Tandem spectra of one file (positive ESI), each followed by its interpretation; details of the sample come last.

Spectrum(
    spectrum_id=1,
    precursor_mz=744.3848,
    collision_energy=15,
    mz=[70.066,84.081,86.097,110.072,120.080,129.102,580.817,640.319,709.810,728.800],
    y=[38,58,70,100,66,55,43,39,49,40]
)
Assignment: No formula scored well. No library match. The spectrum may be mixed. Retention 390 s.

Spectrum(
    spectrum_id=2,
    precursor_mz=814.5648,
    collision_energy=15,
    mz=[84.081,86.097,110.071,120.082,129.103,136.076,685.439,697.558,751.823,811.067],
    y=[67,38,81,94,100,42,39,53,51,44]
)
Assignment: No formula scored well. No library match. The spectrum may be mixed. Retention 392 s.

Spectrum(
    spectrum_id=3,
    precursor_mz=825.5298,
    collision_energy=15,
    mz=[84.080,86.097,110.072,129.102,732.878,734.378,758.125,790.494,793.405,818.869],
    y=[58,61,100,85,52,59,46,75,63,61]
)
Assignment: Precursor loses H2O + NH3 to 790.494. No formula scored well. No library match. The spectrum may be mixed. Retention 393 s.

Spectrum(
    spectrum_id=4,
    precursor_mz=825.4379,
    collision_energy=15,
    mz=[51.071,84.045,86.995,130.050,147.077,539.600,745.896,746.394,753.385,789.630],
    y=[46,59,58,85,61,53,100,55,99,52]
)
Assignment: No formula scored well. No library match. The spectrum may be mixed. Retention 394 s.

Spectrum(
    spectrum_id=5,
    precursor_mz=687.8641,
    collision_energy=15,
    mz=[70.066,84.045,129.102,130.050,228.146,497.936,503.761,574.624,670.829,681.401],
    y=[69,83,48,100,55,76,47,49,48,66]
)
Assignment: No formula scored well. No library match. The spectrum may be mixed. Retention 396 s.

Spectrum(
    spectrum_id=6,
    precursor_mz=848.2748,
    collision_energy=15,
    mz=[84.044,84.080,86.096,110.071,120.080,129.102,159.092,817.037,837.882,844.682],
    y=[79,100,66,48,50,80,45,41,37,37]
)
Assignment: No formula scored well. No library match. The spectrum may be mixed. Retention 399 s.

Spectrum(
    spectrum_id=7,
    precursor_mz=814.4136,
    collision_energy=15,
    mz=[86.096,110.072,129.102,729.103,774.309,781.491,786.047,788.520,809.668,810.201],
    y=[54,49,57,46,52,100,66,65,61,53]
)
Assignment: No formula scored well. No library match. The spectrum may be mixed. Retention 400 s.

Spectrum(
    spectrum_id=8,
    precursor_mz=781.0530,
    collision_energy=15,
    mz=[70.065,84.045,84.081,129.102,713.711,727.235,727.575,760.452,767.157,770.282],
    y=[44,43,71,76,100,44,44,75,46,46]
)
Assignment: No formula scored well. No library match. The spectrum may be mixed. Retention 405 s.

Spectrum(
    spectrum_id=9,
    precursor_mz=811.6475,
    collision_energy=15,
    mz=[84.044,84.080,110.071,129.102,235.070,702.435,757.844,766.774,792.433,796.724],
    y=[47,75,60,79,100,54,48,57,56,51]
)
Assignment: No formula scored well. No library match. The spectrum may be mixed. Retention 409 s.

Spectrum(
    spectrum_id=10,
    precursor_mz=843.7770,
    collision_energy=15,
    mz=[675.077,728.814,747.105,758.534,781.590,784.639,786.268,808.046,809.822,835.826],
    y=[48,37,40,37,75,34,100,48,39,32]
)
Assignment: No formula scored well. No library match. The spectrum may be mixed. Retention 416 s.

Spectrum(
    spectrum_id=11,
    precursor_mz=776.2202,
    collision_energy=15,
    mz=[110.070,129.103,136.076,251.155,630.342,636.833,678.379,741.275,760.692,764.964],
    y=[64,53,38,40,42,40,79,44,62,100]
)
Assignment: No formula scored well. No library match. The spectrum may be mixed. Retention 418 s.

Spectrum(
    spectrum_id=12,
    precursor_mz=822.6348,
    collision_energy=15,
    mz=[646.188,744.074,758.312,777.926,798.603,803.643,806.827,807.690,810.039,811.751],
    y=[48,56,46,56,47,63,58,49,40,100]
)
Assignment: No formula scored well. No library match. The spectrum may be mixed. Retention 434 s.

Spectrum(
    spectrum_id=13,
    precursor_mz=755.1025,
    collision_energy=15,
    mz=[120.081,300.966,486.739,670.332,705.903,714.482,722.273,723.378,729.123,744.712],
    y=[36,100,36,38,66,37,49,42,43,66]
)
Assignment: No formula scored well. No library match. The spectrum may be mixed. Retention 437 s.

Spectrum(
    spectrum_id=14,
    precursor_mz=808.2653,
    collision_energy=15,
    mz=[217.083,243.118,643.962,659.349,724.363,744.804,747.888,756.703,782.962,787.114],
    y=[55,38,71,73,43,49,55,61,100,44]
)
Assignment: No formula scored well. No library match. The spectrum may be mixed. Retention 437 s.

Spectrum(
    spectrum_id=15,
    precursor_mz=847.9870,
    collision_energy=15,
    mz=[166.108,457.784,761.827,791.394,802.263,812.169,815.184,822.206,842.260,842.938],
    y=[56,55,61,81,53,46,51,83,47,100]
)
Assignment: No formula scored well. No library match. The spectrum may be mixed. Retention 446 s.

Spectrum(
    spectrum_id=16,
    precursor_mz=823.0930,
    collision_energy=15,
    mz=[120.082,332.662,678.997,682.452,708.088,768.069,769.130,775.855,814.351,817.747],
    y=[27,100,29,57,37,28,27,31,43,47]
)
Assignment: No formula scored well. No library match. The spectrum may be mixed. Retention 447 s.

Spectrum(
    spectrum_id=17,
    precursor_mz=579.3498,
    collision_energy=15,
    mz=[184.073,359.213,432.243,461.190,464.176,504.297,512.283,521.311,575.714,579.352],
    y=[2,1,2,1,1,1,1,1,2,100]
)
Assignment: Likely multiply charged ion. Another ion of the same compound would help confirm this. Estimated probability 0.90. Retention 451 s.

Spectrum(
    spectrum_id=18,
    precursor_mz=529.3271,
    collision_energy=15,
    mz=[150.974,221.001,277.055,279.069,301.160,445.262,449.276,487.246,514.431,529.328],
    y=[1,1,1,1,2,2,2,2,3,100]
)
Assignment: Tentative composition C28H50O7P+. Another ion of the same compound would help confirm this. The spectrum may be mixed. Retention 533 s.

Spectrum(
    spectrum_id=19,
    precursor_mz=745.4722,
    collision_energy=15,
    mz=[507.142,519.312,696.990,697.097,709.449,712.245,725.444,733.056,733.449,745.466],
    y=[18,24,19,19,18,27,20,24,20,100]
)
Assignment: Tentative composition C41H71NaO8P+. Another ion of the same compound would help confirm this. The spectrum may be mixed. Retention 602 s.

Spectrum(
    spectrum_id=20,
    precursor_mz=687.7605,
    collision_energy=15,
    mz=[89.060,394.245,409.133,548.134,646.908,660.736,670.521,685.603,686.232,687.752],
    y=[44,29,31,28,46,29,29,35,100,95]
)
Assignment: No formula scored well. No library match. The spectrum may be mixed. Retention 623 s.

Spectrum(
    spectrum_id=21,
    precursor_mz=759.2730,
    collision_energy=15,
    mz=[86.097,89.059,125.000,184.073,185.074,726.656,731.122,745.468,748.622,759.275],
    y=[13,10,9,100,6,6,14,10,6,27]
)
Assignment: No formula scored well. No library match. The spectrum may be mixed. Retention 639 s.

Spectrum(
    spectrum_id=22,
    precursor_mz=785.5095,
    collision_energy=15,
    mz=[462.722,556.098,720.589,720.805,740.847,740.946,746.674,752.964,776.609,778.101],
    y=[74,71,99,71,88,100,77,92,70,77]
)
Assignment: Tentative composition C44H75NaO8P+. Another ion of the same compound would help confirm this. Some main peaks are unassigned, so the spectrum may be mixed. The spectrum may be mixed. Retention 770 s.

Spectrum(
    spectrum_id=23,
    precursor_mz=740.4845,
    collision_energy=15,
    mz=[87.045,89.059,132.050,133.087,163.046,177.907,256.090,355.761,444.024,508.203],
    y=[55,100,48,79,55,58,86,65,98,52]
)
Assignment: No formula scored well. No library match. The spectrum may be mixed. Retention 808 s.

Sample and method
Instrument: Waters SYNAPT G2-S
